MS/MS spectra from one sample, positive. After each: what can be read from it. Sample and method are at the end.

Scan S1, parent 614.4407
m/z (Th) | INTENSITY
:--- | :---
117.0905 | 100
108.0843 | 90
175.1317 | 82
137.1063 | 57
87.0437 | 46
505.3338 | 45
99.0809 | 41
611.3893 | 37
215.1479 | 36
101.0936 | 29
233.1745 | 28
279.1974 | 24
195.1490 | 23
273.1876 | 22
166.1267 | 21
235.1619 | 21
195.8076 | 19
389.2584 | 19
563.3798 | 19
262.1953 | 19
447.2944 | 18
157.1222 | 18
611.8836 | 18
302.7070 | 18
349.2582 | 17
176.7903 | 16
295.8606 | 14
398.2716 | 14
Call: Small ions: 157.1222 C9H17O2+, 137.1063 C8H13N2+, 99.0809 C6H11O+, 87.0437 C4H7O2+. RT = 575 s

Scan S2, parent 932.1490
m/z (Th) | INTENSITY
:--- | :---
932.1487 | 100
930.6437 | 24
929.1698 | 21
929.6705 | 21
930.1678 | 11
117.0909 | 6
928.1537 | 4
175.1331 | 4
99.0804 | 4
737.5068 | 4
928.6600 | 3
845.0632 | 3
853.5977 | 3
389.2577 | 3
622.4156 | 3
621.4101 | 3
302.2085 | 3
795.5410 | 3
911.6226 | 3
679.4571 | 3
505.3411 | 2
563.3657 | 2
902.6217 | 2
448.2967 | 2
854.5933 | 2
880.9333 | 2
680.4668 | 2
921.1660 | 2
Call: Small ions: 117.0909 C6H13O2+, 99.0804 C6H11O+. RT = 568 s

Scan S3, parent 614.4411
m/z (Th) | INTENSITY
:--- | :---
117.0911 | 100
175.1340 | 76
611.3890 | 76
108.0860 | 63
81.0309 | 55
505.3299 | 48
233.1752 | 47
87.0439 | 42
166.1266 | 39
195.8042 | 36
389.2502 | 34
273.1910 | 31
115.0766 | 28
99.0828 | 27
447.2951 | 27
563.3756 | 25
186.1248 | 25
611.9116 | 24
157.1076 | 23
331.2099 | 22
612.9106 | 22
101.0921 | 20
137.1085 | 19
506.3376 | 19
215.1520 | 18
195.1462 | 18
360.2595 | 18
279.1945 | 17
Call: Small ions: 157.1076 C6H13N4O+, 117.0911 C6H13O2+, 87.0439 C4H7O2+. RT = 576 s

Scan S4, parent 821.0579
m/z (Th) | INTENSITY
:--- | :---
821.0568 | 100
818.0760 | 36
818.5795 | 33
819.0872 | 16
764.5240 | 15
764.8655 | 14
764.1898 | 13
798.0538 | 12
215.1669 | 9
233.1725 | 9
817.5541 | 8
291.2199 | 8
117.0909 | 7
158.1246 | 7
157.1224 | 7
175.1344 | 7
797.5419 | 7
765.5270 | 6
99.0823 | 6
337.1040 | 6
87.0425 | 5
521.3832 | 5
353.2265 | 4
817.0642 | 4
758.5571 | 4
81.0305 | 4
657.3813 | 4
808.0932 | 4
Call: Small ions: 157.1224 C9H17O2+, 117.0909 C6H13O2+. RT = 577 s

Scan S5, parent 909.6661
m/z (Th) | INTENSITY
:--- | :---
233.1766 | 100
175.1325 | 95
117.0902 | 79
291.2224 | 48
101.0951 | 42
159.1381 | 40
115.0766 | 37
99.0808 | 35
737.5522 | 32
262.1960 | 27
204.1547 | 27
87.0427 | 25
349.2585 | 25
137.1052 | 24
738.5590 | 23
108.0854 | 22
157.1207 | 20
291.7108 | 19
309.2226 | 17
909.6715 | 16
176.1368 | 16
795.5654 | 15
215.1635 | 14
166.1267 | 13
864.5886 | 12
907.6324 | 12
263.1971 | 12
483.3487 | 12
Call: Small ions: 159.1381 C9H19O2+, 99.0808 C6H11O+. RT = 576 s

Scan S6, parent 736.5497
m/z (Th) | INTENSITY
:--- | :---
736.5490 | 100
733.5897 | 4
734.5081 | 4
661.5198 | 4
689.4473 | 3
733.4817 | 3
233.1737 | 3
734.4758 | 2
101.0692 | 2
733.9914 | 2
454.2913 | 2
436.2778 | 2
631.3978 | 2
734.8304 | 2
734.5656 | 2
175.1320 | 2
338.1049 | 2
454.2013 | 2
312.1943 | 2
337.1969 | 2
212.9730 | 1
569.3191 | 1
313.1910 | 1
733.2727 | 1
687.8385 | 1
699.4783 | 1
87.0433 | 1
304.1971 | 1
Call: Ion formula probably C44H75NNaO6+. Another ion of the same compound would help confirm this. RT = 576 s

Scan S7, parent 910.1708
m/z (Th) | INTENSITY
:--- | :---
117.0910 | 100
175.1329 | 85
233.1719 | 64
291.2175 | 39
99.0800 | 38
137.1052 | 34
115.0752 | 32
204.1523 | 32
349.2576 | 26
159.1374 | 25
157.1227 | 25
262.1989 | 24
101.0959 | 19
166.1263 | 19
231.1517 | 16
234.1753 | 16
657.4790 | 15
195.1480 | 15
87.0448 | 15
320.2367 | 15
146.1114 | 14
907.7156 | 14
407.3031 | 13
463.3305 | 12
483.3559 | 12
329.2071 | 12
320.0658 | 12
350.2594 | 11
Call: Small ions: 157.1227 C9H17O2+, 117.0910 C6H13O2+, 115.0752 C6H11O2+, 101.0959 C6H13O+. RT = 577 s

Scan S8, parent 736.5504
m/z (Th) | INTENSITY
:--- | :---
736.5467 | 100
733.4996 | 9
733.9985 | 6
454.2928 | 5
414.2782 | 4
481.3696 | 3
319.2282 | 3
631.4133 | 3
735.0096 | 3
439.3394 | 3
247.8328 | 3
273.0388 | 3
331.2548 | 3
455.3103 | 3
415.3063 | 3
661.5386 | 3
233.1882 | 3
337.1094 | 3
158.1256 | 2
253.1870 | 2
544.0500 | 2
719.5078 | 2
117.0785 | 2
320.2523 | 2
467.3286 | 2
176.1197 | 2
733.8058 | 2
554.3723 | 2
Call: Ion formula probably C44H75NNaO6+. Another ion of the same compound would help confirm this. RT = 577 s

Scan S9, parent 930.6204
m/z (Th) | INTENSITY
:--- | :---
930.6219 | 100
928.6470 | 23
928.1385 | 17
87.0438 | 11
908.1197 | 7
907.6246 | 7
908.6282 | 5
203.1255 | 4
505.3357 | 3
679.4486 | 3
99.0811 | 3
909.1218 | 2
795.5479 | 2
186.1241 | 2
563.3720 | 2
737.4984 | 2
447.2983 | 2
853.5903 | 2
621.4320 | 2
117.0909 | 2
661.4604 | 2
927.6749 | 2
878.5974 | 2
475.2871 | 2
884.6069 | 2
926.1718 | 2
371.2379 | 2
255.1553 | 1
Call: Small ions: 117.0909 C6H13O2+, 99.0811 C6H11O+, 87.0438 C4H7O2+. RT = 583 s

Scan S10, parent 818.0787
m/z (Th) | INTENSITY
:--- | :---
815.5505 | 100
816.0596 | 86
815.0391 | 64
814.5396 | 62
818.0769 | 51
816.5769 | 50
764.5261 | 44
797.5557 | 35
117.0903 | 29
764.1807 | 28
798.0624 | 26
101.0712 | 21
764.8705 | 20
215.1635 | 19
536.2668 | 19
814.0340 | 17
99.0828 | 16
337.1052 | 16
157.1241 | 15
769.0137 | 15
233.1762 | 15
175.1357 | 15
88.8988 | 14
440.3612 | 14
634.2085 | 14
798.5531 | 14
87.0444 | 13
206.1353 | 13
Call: Small ions: 101.0712 C4H9N2O+, 87.0444 C4H7O2+. RT = 578 s

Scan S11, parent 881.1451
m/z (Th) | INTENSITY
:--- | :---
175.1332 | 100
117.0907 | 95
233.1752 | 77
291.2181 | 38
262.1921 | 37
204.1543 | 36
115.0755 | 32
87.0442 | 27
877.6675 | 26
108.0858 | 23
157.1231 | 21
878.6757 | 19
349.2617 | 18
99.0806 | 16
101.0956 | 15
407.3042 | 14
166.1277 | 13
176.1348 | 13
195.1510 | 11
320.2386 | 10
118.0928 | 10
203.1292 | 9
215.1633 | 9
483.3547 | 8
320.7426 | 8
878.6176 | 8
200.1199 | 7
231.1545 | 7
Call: Small ions: 115.0755 C6H11O2+, 99.0806 C6H11O+, 87.0442 C4H7O2+. RT = 561 s

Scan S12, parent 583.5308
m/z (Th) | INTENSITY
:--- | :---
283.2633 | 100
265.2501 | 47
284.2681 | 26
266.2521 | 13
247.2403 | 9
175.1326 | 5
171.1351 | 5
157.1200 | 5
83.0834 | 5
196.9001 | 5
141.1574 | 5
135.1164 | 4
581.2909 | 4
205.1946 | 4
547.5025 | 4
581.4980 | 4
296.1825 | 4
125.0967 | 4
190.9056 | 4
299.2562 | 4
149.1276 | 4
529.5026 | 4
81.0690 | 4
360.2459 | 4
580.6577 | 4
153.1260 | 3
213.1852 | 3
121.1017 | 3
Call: Likely formula C36H70O5 ([M+H]+, ion C36H71O5+). Likely class: Fatty Acyls. A better scan would help confirm this. RT = 573 s.
Peaks: 135.1164 C10H15+; 175.1326 C9H19O3+; 205.1946 C15H25+; 247.2403 C18H31+; 283.2633 C18H35O2+
Structure candidates for C36H70O5 [M+H]+, most likely first: 0.11 12-(12-hydroxyoctadecanoyloxy)octadecanoic acid, CCCCCCC(O)CCCCCCCCCCC(=O)OC(CCCCCC)CCCCCCCCCCC(=O)O; 0.05 12-(7-hydroxyoctadecanoyloxy)octadecanoic acid, CCCCCCCCCCCC(O)CCCCCC(=O)OC(CCCCCC)CCCCCCCCCCC(=O)O; 0.84 not listed

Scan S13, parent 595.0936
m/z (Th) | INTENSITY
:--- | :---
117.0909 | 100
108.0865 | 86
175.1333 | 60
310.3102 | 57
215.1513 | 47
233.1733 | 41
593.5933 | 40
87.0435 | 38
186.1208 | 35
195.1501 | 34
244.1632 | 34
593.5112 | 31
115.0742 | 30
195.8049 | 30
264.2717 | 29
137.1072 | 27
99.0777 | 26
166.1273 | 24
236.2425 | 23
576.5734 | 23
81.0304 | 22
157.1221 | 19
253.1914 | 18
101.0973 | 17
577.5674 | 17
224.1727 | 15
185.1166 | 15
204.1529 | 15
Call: Small ions: 157.1221 C9H17O2+, 137.1072 C8H13N2+, 117.0909 C6H13O2+, 87.0435 C4H7O2+. RT = 562 s

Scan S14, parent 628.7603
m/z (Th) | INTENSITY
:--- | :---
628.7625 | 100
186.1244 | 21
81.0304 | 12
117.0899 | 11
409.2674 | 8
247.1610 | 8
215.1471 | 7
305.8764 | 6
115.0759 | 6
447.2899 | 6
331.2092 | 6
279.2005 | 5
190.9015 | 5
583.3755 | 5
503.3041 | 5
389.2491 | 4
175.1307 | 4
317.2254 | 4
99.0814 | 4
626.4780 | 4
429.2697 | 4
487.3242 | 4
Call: Likely inorganic or metal-containing ion. A better scan would help confirm this. RT = 569 s

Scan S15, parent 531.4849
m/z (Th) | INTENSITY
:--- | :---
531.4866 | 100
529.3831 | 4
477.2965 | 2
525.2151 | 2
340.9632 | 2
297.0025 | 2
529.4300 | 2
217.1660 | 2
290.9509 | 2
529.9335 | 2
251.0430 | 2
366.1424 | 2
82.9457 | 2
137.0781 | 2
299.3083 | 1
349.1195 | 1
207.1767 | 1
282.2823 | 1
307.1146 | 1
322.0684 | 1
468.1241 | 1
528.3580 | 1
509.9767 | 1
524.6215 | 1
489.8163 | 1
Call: Ion formula probably C32H64N2NaO2+. Another ion of the same compound would help confirm this. RT = 581 s

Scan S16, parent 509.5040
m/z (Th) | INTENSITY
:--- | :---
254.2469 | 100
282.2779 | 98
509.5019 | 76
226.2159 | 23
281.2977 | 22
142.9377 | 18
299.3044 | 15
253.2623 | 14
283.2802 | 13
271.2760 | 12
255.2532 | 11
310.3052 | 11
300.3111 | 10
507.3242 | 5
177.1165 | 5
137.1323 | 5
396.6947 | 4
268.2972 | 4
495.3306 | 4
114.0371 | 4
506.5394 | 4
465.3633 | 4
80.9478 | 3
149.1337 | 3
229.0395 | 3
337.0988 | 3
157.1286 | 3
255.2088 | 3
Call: Tentatively N-[2-(tetradecanoylamino)ethyl]hexadecanamide, CCCCCCCCCCCCCCCC(=O)NCCNC(=O)CCCCCCCCCCCCC or a related isomer (C32H64N2O2, [M+H]+). A better scan would help confirm this. RT = 582 s.
Peaks: 137.1323 C10H17+; 226.2159 C14H28NO+; 253.2623 C16H33N2+; 254.2469 C16H32NO+; 282.2779 C18H36NO+; 299.3044 C18H39N2O+; 509.5019 C32H65N2O2+ (precursor)
Structure candidates for C32H64N2O2 [M+H]+, most likely first: 0.62 N-[2-(tetradecanoylamino)ethyl]hexadecanamide, CCCCCCCCCCCCCCCC(=O)NCCNC(=O)CCCCCCCCCCCCC; 0.38 not listed

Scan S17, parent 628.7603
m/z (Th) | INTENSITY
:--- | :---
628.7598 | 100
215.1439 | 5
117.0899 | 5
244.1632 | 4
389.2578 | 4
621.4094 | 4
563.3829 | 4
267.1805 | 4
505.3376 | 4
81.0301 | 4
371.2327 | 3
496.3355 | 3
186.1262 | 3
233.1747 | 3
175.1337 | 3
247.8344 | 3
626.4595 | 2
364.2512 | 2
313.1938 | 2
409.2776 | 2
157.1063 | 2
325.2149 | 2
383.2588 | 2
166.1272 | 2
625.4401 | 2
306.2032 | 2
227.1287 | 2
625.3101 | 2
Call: Likely inorganic or metal-containing ion. A better scan would help confirm this. RT = 570 s

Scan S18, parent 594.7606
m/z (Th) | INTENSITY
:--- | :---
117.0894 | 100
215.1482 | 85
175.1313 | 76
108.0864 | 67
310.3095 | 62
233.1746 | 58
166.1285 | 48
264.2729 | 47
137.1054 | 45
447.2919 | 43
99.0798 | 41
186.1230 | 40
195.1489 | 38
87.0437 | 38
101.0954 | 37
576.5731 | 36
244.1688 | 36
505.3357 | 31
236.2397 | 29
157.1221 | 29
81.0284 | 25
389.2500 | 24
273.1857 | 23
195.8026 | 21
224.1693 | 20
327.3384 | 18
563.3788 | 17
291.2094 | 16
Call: Small ions: 157.1221 C9H17O2+, 87.0437 C4H7O2+. RT = 563 s

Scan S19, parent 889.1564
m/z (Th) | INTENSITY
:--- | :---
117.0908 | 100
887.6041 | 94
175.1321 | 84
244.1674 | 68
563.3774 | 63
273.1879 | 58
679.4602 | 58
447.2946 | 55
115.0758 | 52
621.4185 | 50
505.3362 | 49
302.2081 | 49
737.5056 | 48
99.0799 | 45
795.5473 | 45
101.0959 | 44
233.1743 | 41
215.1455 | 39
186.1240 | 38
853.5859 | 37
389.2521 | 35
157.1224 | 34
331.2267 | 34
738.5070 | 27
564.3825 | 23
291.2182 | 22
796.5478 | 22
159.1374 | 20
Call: Small ions: 157.1224 C9H17O2+, 115.0758 C6H11O2+, 101.0959 C6H13O+. RT = 563 s

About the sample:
Sample origin: Homo sapiens
Instrument: maXis
Run details: material: feces
Study: Danone fermentation study
Repository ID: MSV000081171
